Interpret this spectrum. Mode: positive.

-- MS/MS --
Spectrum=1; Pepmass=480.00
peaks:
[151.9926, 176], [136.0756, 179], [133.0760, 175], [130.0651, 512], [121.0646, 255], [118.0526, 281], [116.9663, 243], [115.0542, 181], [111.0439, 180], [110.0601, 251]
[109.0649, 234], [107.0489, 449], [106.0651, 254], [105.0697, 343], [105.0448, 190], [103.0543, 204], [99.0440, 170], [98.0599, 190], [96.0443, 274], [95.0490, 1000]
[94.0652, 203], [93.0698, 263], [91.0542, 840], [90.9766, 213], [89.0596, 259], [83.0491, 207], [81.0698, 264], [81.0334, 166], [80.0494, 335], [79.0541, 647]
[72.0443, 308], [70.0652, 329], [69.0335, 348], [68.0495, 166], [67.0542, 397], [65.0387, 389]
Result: By mass alone: 136.0756 C8H10NO+, 133.0760 C8H9N2+, 130.0651 C9H8N+, 121.0646 C8H9O+, 115.0542 C9H7+, 111.0439 C6H7O2+, 110.0601 C6H8NO+, 109.0649 C7H9O+, 107.0489 C7H7O+, 106.0651 C7H8N+, 105.0697 C8H9+, 105.0448 C6H5N2+, 103.0543 C8H7+, 99.0440 C5H7O2+, 98.0599 C5H8NO+, 96.0443 C5H6NO+, 95.0490 C6H7O+, 94.0652 C6H8N+, 93.0698 C7H9+, 91.0542 C7H7+, 89.0596 C4H9O2+, 83.0491 C5H7O+, 81.0698 C6H9+, 81.0334 C5H5O+, 80.0494 C5H6N+, 79.0541 C6H7+, 72.0443 C3H6NO+, 70.0652 C4H8N+, 69.0335 C4H5O+, 68.0495 C4H6N+, 67.0542 C5H7+, 65.0387 C5H5+. Possible markers: 136.0756 (tyrosine immonium), 130.0651 (indole methylene), 91.0542 (benzyl or tropylium). RT = 4.8 min

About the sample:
Organism listed for the study: Water
Preparation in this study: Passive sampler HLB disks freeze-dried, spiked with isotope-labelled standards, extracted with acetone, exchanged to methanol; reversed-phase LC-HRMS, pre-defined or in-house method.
Method: in-house method, reversed-phase LC-HRMS
Material: river water passive sampler extract
